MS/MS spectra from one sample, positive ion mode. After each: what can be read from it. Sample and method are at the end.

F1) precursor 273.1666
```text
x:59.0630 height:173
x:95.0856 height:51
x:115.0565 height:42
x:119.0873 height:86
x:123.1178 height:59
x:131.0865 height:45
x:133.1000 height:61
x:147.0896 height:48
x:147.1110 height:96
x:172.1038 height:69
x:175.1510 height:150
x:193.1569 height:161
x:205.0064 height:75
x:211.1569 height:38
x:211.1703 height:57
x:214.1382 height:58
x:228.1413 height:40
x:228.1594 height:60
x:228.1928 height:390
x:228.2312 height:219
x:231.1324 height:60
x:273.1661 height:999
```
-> By mass alone: 95.0856 C7H11+. No confident formula. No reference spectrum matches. Elutes at 2.9 min.

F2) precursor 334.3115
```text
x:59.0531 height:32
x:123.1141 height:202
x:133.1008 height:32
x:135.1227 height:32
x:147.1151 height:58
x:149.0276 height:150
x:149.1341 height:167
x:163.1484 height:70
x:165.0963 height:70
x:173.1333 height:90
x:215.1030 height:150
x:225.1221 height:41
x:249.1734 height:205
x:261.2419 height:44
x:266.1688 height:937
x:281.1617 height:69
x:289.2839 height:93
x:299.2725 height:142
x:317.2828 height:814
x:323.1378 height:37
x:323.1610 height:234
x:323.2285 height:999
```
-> By mass alone: 163.1484 C12H19+. No confident formula. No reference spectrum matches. Elutes at 3.2 min.

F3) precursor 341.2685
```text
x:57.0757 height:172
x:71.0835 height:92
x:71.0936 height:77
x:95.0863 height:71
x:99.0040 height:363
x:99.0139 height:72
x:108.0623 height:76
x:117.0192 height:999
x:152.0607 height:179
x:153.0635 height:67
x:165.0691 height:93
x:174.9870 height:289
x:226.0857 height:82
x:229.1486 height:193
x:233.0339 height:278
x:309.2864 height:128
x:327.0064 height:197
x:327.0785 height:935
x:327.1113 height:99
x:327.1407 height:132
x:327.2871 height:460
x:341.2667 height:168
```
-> Likely formula C20H36O4 ([M+H]+, ion C20H37O4+). Some main peaks are unassigned, so the spectrum may be mixed. Elutes at 3.4 min.

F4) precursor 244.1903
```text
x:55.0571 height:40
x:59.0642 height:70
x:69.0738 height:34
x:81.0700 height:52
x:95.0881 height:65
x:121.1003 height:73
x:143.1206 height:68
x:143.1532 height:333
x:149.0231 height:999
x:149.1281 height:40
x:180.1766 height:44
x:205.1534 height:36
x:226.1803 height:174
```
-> Best ion formula, uncertain: C13H26NO3+. Some main peaks are unassigned, so the spectrum may be mixed. Elutes at 3.0 min.

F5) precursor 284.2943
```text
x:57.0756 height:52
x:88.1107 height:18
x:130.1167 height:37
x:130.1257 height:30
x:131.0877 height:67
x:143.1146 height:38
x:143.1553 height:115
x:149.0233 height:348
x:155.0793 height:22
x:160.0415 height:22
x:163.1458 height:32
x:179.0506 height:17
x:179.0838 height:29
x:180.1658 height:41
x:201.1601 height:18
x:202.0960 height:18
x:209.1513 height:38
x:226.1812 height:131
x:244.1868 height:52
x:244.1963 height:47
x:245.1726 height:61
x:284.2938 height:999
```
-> Best ion formula, uncertain: C18H38NO+. Elutes at 3.0 min.

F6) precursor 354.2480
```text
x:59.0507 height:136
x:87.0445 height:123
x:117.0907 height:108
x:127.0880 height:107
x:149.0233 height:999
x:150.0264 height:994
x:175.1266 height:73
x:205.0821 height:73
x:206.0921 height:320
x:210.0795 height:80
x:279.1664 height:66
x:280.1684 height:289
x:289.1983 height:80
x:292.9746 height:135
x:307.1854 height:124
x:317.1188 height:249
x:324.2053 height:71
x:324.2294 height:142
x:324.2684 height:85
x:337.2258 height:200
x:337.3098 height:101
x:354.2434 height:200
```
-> Best ion formula, uncertain: C16H36NO7+. This spectrum alone may not be enough to confirm it. Some main peaks are unassigned, so the spectrum may be mixed. Elutes at 2.9 min.

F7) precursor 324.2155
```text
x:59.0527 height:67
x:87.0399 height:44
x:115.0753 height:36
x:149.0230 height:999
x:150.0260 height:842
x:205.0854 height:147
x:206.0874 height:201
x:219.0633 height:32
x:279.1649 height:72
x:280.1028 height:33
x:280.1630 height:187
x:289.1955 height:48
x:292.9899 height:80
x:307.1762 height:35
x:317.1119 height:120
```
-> Best ion formula, uncertain: C18H30NO4+. This scan alone may not settle the call. Some main peaks are unassigned, so the spectrum may be mixed. Elutes at 2.9 min.

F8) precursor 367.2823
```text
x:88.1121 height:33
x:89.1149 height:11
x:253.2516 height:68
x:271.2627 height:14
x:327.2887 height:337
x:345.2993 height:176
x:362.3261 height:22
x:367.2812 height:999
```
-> Best ion formula, uncertain: C20H40NaO4+. Elutes at 3.1 min.
Peak formulas, by exact mass: 253.2516 C17H33O+ | 271.2627 C17H35O2+ (C3H5NaO2 lost) | 327.2887 C20H39O3+ (HNaO lost) | 367.2812 C20H40NaO4+ precursor

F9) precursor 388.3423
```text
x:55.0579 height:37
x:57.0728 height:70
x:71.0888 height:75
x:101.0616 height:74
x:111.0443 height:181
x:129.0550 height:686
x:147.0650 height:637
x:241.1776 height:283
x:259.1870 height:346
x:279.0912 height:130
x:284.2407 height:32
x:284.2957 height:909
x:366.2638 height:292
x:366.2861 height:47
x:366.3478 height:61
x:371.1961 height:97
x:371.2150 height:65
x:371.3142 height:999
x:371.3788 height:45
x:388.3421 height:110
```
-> Best ion formula, uncertain: C22H46NO4+. Another ion of the same compound would help confirm this. Elutes at 3.4 min.
Peak formulas, by exact mass: 111.0443 C6H7O2+ | 129.0550 C6H9O3+ | 147.0650 C6H11O4+ | 284.2957 C18H38NO+ | 371.3142 C22H43O4+ (NH3 lost) | 388.3421 C22H46NO4+ precursor

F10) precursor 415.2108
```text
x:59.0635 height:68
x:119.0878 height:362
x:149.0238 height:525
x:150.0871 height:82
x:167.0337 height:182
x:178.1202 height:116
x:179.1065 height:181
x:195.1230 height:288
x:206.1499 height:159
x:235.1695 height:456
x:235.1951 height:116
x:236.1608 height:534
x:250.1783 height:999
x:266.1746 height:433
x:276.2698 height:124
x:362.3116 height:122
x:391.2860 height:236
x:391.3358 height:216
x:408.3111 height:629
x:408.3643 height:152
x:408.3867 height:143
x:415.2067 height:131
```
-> Best ion formula, uncertain: C24H31O6+. Elutes at 3.0 min.

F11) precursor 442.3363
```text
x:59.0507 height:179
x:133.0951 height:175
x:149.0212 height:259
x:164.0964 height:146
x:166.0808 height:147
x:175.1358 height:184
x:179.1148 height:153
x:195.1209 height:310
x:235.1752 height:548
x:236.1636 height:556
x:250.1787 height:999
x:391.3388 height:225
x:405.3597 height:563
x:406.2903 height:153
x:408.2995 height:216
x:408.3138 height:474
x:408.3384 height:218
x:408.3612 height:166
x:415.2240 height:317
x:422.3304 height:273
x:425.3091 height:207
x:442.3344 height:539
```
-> Neutral losses: NH3 to 425.3091, HF to 422.3304. No confident formula. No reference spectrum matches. Elutes at 3.0 min.

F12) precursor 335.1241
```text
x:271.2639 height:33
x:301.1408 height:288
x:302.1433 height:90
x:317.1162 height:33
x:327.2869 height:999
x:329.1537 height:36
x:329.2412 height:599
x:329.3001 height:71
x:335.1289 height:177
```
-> Best ion formula, uncertain: C19H20NaO4+. Another ion of the same compound would help confirm this. Some main peaks are unassigned, so the spectrum may be mixed. Elutes at 3.2 min.

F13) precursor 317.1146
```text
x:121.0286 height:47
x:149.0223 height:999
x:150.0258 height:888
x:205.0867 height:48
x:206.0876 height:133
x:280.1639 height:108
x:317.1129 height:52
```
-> Likely formula C16H22O4 ([M+K]+, ion C16H22KO4+). Some main peaks are unassigned, so the spectrum may be mixed. Elutes at 2.9 min.

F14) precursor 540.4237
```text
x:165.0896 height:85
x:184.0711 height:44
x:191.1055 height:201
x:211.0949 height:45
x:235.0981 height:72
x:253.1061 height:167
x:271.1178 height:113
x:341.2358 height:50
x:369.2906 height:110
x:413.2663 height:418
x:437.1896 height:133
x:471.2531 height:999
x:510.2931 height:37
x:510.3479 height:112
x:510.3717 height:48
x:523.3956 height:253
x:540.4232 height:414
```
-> Best ion formula, uncertain: C31H58NO6+. Another ion of the same compound would help confirm this. Some main peaks are unassigned, so the spectrum may be mixed. Elutes at 3.2 min.

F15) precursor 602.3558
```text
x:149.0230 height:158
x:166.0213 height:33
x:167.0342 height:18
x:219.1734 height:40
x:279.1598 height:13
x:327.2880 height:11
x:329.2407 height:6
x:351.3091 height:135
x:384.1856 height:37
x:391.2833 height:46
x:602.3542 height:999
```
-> [M+Na]+ of C34H49N3O5, probably Cn1c(=O)n(Cc2cc(C(C)(C)C)c(O)c(C(C)(C)C)c2)c(=O)n(Cc2cc(C(C)(C)C)c(O)c(C(C)(C)C)c2)c1=O. This scan alone may not settle the call. Elutes at 3.2 min.
Peak formulas, by exact mass: 149.0230 C8H5O3+ | 166.0213 C4H5N3NaO3+ | 167.0342 C8H7O4+ | 219.1734 C15H23O+ (piece *Cc1cc(C(C)(C)C)c(O)c(C(C)(C)C)c1) | 279.1598 C16H23O4+ | 327.2880 C20H39O3+ | 602.3542 C34H49N3NaO5+ precursor
Candidates for C34H49N3O5 [M+Na]+, with the chance of each: Cn1c(=O)n(Cc2cc(C(C)(C)C)c(O)c(C(C)(C)C)c2)c(=O)n(Cc2cc(C(C)(C)C)c(O)c(C(C)(C)C)c2)c1=O: 0.70 | something else: 0.30

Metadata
Source: Mus musculus
Run details: time: 1 year old; material: retinal tissue; genotype: Abca1/Abcg1 double knockout, rod specific
Data set: Metabolomics Workbench ST000682 - GNPS - Retinal tissue knockout to study efflux of cholesterol (AGCA1/G1 double KO - TY and LysM cre) - part II
MassIVE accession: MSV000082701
